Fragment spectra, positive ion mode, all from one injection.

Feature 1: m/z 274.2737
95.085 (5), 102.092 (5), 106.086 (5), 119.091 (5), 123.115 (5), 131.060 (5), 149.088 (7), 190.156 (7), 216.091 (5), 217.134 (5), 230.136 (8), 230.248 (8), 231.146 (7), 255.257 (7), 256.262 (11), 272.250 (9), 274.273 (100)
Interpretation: Tentative composition C16H36NO2+. tR 12.2 min.

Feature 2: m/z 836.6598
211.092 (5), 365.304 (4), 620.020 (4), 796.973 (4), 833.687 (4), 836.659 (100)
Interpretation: Tentative composition C47H91NNaO9+. Another ion of the same compound would help confirm this. tR 10.2 min.

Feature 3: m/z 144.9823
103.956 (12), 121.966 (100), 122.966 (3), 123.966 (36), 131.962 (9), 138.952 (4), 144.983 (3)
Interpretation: Likely inorganic or metal-containing ion. tR 11.7 min.

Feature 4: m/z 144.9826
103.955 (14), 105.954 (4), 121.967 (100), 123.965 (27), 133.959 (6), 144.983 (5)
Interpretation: Likely inorganic or metal-containing ion. tR 10.1 min.

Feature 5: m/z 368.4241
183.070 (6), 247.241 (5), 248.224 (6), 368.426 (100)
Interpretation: Tentative composition C25H54N+. tR 10.1 min.

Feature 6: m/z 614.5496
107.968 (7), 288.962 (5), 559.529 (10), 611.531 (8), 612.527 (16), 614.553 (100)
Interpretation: Likely inorganic or metal-containing ion. tR 9.9 min.

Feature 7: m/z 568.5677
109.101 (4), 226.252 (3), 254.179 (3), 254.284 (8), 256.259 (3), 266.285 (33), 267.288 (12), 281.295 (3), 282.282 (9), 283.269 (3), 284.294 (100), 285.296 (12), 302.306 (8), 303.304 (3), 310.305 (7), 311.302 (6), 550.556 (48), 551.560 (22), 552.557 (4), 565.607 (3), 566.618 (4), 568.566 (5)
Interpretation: Probably Cer 36:0;O2, C36H73NO3, as [M+H]+. tR 10.1 min.
Assigned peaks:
109.101 = C8H13+
254.284 = C17H36N+
266.285 = C18H36N+
284.294 = C18H38NO+
302.306 = C18H40NO2+
550.556 = C36H72NO2+
568.566 = C36H74NO3+ precursor

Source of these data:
Study organism: Chordata
Mass spectrometer: maXis
Health: no disease reported
Method: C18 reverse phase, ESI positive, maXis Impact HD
Animal group: mammal
Material: feces (bile acid extract)
Extract: methanol (100%)
Project: TEST Bile Acids
